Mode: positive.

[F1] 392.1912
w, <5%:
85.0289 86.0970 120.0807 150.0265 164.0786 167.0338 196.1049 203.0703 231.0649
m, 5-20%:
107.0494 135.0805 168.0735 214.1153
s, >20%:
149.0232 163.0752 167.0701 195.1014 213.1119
Tentatively Dihydrosyringin, COc1cc(CCCO)cc(OC)c1OC1OC(CO)C(O)C(O)C1O or a related isomer (C17H26O9, [M+NH4]+). Likely class: Organooxygen compounds. Retention 1.8 min.
Assigned peaks: m/z 85.0289 C4H5O2+ | m/z 107.0494 C7H7O+ | m/z 135.0805 C9H11O+ | m/z 149.0232 C8H5O3+ | m/z 163.0752 C10H11O2+ | m/z 167.0701 C9H11O3+ | m/z 195.1014 C11H15O3+ loss of C6H15NO6 | m/z 213.1119 C11H17O4+ loss of C6H13NO5
Possible structures for C17H26O9 [M+NH4]+ (probability): 0.62 Dihydrosyringin, COc1cc(CCCO)cc(OC)c1OC1OC(CO)C(O)C(O)C1O | 0.38 something else

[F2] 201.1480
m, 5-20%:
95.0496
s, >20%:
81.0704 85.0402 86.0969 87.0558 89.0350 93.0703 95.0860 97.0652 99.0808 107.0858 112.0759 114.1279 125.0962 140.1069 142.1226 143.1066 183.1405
Low-mass fragments fit 99.0808 C6H11O+, 97.0652 C6H9O+, 95.0860 C7H11+, 81.0704 C6H9+. Retention 2.0 min.

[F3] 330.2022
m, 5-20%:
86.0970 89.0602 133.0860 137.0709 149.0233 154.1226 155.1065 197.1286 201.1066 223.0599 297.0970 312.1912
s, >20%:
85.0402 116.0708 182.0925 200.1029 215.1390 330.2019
Best ion formula, uncertain: C15H28N3O5+. This scan alone may not settle the call. Retention 1.9 min.
Assigned peaks: m/z 85.0402 C3H5N2O+ | m/z 86.0970 C5H12N+ | m/z 89.0602 C4H9O2+ | m/z 116.0708 C5H10NO2+ | m/z 133.0860 C6H13O3+ loss of C9H15N3O2 | m/z 137.0709 C7H9N2O+ loss of C8H19NO4 | m/z 149.0233 C8H5O3+ loss of C7H23N3O2 | m/z 154.1226 C9H16NO+ loss of C6H12N2O4 | m/z 155.1065 C9H15O2+ loss of C6H13N3O3 | m/z 182.0925 C8H12N3O2+ loss of C7H16O3 | m/z 197.1286 C10H17N2O2+ loss of C5H11NO3 | m/z 200.1029 C8H14N3O3+ loss of C7H14O2 | m/z 215.1390 C10H19N2O3+ loss of C5H9NO2 | m/z 312.1912 C15H26N3O4+ loss of H2O | m/z 330.2019 precursor

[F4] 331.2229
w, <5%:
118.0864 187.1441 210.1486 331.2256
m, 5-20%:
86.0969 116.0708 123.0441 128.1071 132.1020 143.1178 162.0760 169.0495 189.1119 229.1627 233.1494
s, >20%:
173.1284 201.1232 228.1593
Best ion formula, uncertain: C16H31N2O5+. This spectrum alone may not be enough to confirm it. Retention 2.0 min.
Assigned peaks: m/z 86.0969 C5H12N+ | m/z 116.0708 C5H10NO2+ | m/z 118.0864 C5H12NO2+ | m/z 123.0441 C7H7O2+ | m/z 128.1071 C7H14NO+ | m/z 132.1020 C6H14NO2+ loss of C10H17NO3 | m/z 143.1178 C7H15N2O+ loss of C9H16O4 | m/z 162.0760 C6H12NO4+ loss of C10H19NO | m/z 169.0495 C8H9O4+ loss of C8H22N2O | m/z 173.1284 C8H17N2O2+ loss of C8H14O3 | m/z 189.1119 C9H17O4+ loss of C7H14N2O | m/z 201.1232 C9H17N2O3+ loss of C7H14O2 | m/z 210.1486 C12H20NO2+ loss of C4H11NO3 | m/z 228.1593 C12H22NO3+ loss of C4H9NO2 | m/z 233.1494 C10H21N2O4+ loss of C6H10O | m/z 331.2256 precursor
Possible structures for C16H30N2O5 [M+H]+ (probability): 0.06 NC(CCCCNC(=O)CCCCCCCCC(=O)O)C(=O)O (in silico) | 0.04 NCCCCC(NC(=O)CCCCCCCCC(=O)O)C(=O)O (in silico) | 0.90 something else

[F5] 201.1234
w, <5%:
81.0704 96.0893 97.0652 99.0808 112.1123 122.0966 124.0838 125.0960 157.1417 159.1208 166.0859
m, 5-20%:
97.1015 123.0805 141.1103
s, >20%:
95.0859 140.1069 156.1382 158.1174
Best ion formula, uncertain: C9H17N2O3+. This scan alone may not settle the call. Retention 1.8 min.
Assigned peaks: m/z 81.0704 C6H9+ loss of C3H8N2O3 | m/z 95.0859 C7H11+ loss of C2H6N2O3 | m/z 97.1015 C7H13+ loss of C2H4N2O3 | m/z 112.1123 C7H14N+ loss of C2H3NO3 | m/z 122.0966 C8H12N+ loss of CH5NO3 | m/z 140.1069 C8H14NO+ loss of CH3NO2 | m/z 158.1174 C8H16NO2+ loss of HNCO

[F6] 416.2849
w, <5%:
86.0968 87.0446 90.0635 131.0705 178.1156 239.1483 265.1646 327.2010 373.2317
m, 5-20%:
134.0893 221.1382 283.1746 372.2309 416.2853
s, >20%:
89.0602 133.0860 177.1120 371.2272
C18H42NO9+; most likely C18H38O9 as [M+NH4]+. No structure assigned. Likely class: Organooxygen compounds. Retention 2.0 min.
Assigned peaks: m/z 89.0602 C4H9O2+ | m/z 133.0860 C6H13O3+ | m/z 177.1120 C8H17O4+ | m/z 221.1382 C10H21O5+ loss of C8H21NO4 | m/z 283.1746 C12H27O7+ loss of C6H15NO2 | m/z 327.2010 C14H31O8+ loss of C4H11NO | m/z 371.2272 C16H35O9+ loss of C2H7N | m/z 416.2853 precursor
Possible structures for C18H38O9 [M+NH4]+ (probability): 0.41 3,6,9,12,15,18,21,24-octaoxahexacosan-1-ol, CCOCCOCCOCCOCCOCCOCCOCCOCCO | 0.59 something else

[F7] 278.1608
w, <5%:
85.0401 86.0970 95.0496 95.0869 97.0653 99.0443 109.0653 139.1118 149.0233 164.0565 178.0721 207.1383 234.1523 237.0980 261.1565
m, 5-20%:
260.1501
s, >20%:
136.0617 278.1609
Best ion formula, uncertain: C12H24NO6+. This ion alone may not settle the call. Retention 2.0 min.

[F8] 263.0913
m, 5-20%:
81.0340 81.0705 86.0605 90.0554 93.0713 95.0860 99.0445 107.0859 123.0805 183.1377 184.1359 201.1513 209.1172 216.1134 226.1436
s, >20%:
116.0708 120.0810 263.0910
Low-mass fragments fit 120.0810 C8H10N+, 116.0708 C5H10NO2+, 107.0859 C8H11+, 99.0445 C5H7O2+, 95.0860 C7H11+, 90.0554 C3H8NO2+, 86.0605 C4H8NO+, 81.0705 C6H9+, 81.0340 C5H5O+. Commonly read as 120.0810 (phenylalanine immonium), though other structures fit. Retention 1.9 min.

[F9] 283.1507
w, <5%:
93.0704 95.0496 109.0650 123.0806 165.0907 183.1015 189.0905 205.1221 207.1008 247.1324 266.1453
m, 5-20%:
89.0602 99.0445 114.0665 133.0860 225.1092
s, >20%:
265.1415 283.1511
C13H24NaO5+; most likely C13H24O5 as [M+Na]+. No structure assigned. This scan alone may not settle the call. Retention 2.0 min.
Assigned peaks: m/z 89.0602 C4H9O2+ loss of C9H15NaO3 | m/z 93.0704 C7H9+ loss of C6H15NaO5 | m/z 95.0496 C6H7O+ loss of C7H17NaO4 | m/z 99.0445 C5H7O2+ loss of C8H17NaO3 | m/z 109.0650 C7H9O+ loss of C6H15NaO4 | m/z 133.0860 C6H13O3+ loss of C7H11NaO2 | m/z 165.0907 C10H13O2+ loss of C3H11NaO3 | m/z 183.1015 C10H15O3+ loss of C3H9NaO2 | m/z 205.1221 C13H17O2+ loss of H7NaO3 | m/z 225.1092 C10H18NaO4+ loss of C3H6O | m/z 265.1415 C13H22NaO4+ loss of H2O | m/z 283.1511 precursor

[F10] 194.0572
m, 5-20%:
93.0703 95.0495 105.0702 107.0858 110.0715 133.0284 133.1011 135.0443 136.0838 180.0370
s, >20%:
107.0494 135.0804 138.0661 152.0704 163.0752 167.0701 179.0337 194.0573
Low-mass fragments fit 138.0661 C6H8N3O+, 95.0495 C6H7O+. Retention 1.9 min.

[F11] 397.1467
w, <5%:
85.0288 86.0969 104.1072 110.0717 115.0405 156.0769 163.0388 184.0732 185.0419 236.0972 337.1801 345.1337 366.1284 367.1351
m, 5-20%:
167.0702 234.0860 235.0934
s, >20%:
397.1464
Neutral losses: C6H10O5 to 235.0934. Low-mass fragments fit 104.1072 C5H14NO+, 86.0969 C5H12N+, 85.0288 C4H5O2+. Retention 1.8 min.

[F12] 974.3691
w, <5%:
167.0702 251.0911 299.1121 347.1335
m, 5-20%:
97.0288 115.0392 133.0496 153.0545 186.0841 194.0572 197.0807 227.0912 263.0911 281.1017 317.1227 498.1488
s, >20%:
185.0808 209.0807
Best ion formula, uncertain: C40H64NO26+. Retention 1.9 min.
Assigned peaks: m/z 97.0288 C5H5O2+ | m/z 115.0392 C5H7O3+ | m/z 133.0496 C5H9O4+ | m/z 153.0545 C8H9O3+ | m/z 185.0808 C9H13O4+ | m/z 197.0807 C10H13O4+ | m/z 209.0807 C11H13O4+ | m/z 227.0912 C11H15O5+ | m/z 251.0911 C13H15O5+ | m/z 263.0911 C14H15O5+ | m/z 281.1017 C14H17O6+ | m/z 299.1121 C14H19O7+ | m/z 317.1227 C14H21O8+ | m/z 498.1488 C36H20NO2+

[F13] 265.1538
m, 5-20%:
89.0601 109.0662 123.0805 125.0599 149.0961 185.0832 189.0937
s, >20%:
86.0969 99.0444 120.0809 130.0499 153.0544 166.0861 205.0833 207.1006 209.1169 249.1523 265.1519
C14H21N2O3+; most likely C14H20N2O3 as [M+H]+. No structure assigned. This scan alone may not settle the call. Retention 1.8 min.
Assigned peaks: m/z 86.0969 C5H12N+ loss of C9H9NO3 | m/z 99.0444 C5H7O2+ loss of C9H14N2O | m/z 120.0809 C8H10N+ loss of C6H11NO3 | m/z 125.0599 C7H9O2+ loss of C7H12N2O | m/z 130.0499 C5H8NO3+ loss of C9H13N | m/z 149.0961 C10H13O+ loss of C4H8N2O2 | m/z 153.0544 C8H9O3+ loss of C6H12N2 | m/z 166.0861 C9H12NO2+ loss of C5H9NO | m/z 185.0832 C12H11NO+• | m/z 207.1006 C12H15O3+ loss of C2H6N2 | m/z 209.1169 C12H17O3+ loss of C2H4N2 | m/z 265.1519 precursor

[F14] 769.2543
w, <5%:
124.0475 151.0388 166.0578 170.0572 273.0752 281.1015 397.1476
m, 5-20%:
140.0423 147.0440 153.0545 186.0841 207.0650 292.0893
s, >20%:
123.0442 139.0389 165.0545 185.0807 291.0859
Best ion formula, uncertain: C35H45O19+. Retention 1.8 min.
Assigned peaks: m/z 123.0442 C7H7O2+ | m/z 139.0389 C7H7O3+ | m/z 147.0440 C9H7O2+ | m/z 153.0545 C8H9O3+ | m/z 165.0545 C9H9O3+ | m/z 185.0807 C9H13O4+ | m/z 207.0650 C11H11O4+ | m/z 291.0859 C15H15O6+

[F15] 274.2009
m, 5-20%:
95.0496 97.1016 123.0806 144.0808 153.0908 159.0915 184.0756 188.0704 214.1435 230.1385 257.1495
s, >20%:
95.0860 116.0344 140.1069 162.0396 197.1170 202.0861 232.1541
Best ion formula, uncertain: C14H28NO4+. This scan alone may not settle the call. Retention 1.8 min.
Assigned peaks: m/z 95.0496 C6H7O+ loss of C8H21NO3 | m/z 95.0860 C7H11+ loss of C7H17NO4 | m/z 97.1016 C7H13+ loss of C7H15NO4 | m/z 116.0344 C4H6NO3+ loss of C10H22O | m/z 140.1069 C8H14NO+ loss of C6H14O3 | m/z 144.0808 C10H10N+ loss of C4H18O4 | m/z 197.1170 C11H17O3+ loss of C3H11NO | m/z 214.1435 C11H20NO3+ loss of C3H8O | m/z 230.1385 C11H20NO4+ loss of C3H8 | m/z 232.1541 C11H22NO4+ loss of C3H6

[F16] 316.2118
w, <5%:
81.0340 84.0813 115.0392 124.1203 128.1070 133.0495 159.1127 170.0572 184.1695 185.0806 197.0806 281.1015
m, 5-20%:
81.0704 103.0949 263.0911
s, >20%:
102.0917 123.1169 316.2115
C16H30NO5+; most likely C16H29NO5 as [M+H]+. No structure assigned. Likely class: Fatty Acyls. Retention 1.8 min.
Assigned peaks: m/z 81.0704 C6H9+ | m/z 102.0917 C5H12NO+ | m/z 115.0392 C5H7O3+ | m/z 123.1169 C9H15+ loss of C7H15NO5 | m/z 316.2115 precursor
Possible structures for C16H29NO5 [M+H]+ (probability): 0.11 COC(=O)CCC(=O)OCCN1C(C)(C)CC(O)CC1(C)C | 0.03 CC1(C)CC(OC(=O)CCCC(=O)O)CC(C)(C)N1CCO (in silico) | 0.03 COC(=O)CCC(=O)OC1CC(C)(C)N(CCO)C(C)(C)C1 (in silico) | 0.83 something else

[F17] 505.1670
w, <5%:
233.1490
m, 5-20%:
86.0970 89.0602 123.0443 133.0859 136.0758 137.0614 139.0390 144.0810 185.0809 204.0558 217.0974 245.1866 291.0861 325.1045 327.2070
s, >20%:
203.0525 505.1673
Neutral losses: C6H12O6 to 325.1045. Low-mass fragments fit 144.0810 C10H10N+, 123.0443 C7H7O2+, 89.0602 C4H9O2+, 86.0970 C5H12N+. Retention 1.8 min.

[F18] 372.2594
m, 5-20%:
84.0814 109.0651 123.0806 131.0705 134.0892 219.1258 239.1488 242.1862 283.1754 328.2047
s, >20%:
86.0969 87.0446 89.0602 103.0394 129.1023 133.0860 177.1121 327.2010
Best ion formula, uncertain: C16H38NO8+. Likely class: Organooxygen compounds. Retention 1.9 min.
Assigned peaks: m/z 87.0446 C4H7O2+ | m/z 89.0602 C4H9O2+ | m/z 103.0394 C4H7O3+ | m/z 109.0651 C7H9O+ | m/z 131.0705 C6H11O3+ | m/z 133.0860 C6H13O3+ | m/z 177.1121 C8H17O4+ loss of C8H21NO4 | m/z 239.1488 C10H23O6+ loss of C6H15NO2 | m/z 283.1754 C12H27O7+ loss of C4H11NO | m/z 327.2010 C14H31O8+ loss of C2H7N

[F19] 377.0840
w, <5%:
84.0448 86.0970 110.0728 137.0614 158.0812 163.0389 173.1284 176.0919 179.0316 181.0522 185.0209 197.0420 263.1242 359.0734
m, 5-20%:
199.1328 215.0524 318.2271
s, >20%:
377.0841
Neutral losses: H2O to 359.0734. Low-mass fragments fit 86.0970 C5H12N+, 84.0448 C4H6NO+. Commonly read as 86.0970 (leucine or isoleucine immonium), though other structures fit. Retention 1.8 min.

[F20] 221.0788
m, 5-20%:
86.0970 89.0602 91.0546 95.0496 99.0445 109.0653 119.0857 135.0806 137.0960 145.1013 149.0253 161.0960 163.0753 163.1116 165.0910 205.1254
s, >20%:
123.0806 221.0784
Low-mass fragments fit 135.0806 C9H11O+, 119.0857 C9H11+, 109.0653 C7H9O+, 99.0445 C5H7O2+, 95.0496 C6H7O+, 91.0546 C7H7+, 89.0602 C4H9O2+, 86.0970 C5H12N+. Commonly read as 91.0546 (benzyl or tropylium), 86.0970 (leucine or isoleucine immonium), though other structures fit. Retention 1.9 min.

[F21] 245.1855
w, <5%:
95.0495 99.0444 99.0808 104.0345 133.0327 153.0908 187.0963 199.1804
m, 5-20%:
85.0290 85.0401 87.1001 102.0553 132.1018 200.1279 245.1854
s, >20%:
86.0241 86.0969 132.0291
Tentatively Leucylleucine, CC(C)CC(N)C(=O)NC(CC(C)C)C(=O)O or a related isomer (C12H24N2O3, [M+H]+). Likely class: Carboxylic acids and derivatives. Retention 1.8 min.
Assigned peaks: m/z 85.0290 C4H5O2+ loss of C8H20N2O | m/z 85.0401 C3H5N2O+ loss of C9H20O2 | m/z 86.0241 C3H4NO2+ loss of C9H21NO | m/z 86.0969 C5H12N+ loss of C7H13NO3 | m/z 95.0495 C6H7O+ loss of C6H18N2O2 | m/z 102.0553 C4H8NO2+ loss of C8H17NO | m/z 104.0345 C3H6NO3+ loss of C9H19N | m/z 132.1018 C6H14NO2+ loss of C6H11NO | m/z 199.1804 C11H23N2O+ loss of CH2O2 | m/z 200.1279 C10H18NO3+ loss of C2H7N | m/z 245.1854 precursor
Possible structures for C12H24N2O3 [M+H]+ (probability): 0.51 Leucylleucine, CC(C)CC(N)C(=O)NC(CC(C)C)C(=O)O | 0.05 H-Leu-Ile-OH, CCC(C)C(NC(=O)C(N)CC(C)C)C(=O)O | 0.04 H-Ile-Leu-OH, CCC(C)C(N)C(=O)NC(CC(C)C)C(=O)O | 0.03 Isoleucylisoleucine, CCC(C)C(N)C(=O)NC(C(=O)O)C(C)CC | 0.37 something else

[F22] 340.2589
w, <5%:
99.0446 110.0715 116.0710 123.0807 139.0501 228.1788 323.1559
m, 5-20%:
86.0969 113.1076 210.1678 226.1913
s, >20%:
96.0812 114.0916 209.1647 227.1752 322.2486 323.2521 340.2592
[M+H]+ of C18H33N3O3; best candidate, uncertain: O=C1CCCCCNC(=O)CCCCCNC(=O)CCCCCN1. Retention 2.0 min.
Assigned peaks: m/z 86.0969 C5H12N+ | m/z 96.0812 C6H10N+ | m/z 110.0715 C5H8N3+ | m/z 113.1076 C6H13N2+ | m/z 114.0916 C6H12NO+ | m/z 139.0501 C6H7N2O2+ | m/z 209.1647 C12H21N2O+ loss of C6H13NO2 | m/z 226.1913 C12H24N3O+ loss of C6H10O2 | m/z 227.1752 C12H23N2O2+ loss of C6H11NO | m/z 322.2486 C18H32N3O2+ loss of H2O | m/z 340.2592 precursor
Possible structures (probability): 0.52 O=C1CCCCCNC(=O)CCCCCNC(=O)CCCCCN1 as [M+H]+ | 0.04 6-[6-(6-aminohexanoylamino)hexanoylamino]hexanoic acid, NCCCCCC(=O)NCCCCCC(=O)NCCCCCC(=O)O as [M+H-H2O]+ | 0.44 something else

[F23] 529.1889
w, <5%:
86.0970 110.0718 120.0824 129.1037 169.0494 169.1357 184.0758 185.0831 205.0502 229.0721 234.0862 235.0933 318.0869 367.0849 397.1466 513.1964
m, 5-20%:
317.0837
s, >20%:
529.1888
Neutral losses: C5H8O4 to 397.1466. Low-mass fragments fit 86.0970 C5H12N+. Retention 1.9 min.

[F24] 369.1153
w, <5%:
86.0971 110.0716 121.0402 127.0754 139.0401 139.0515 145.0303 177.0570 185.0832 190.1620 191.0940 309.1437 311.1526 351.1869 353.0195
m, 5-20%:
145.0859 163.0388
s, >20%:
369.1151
Low-mass fragments fit 86.0971 C5H12N+. Commonly read as 86.0971 (leucine or isoleucine immonium), though other structures fit. Retention 1.8 min.

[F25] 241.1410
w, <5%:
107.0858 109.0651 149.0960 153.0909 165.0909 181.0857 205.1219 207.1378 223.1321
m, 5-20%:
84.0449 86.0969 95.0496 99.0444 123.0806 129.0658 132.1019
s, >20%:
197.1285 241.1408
Low-mass fragments fit 86.0969 C5H12N+. Commonly read as 86.0969 (leucine or isoleucine immonium), though other structures fit. Retention 1.9 min.

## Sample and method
Listed for the study as a whole: Homo sapiens, environmental samples
MS platform: Orbitrap (Q-Exactive)
Preparation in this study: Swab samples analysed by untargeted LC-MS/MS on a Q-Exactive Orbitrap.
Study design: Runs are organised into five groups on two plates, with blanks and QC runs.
Material: swab
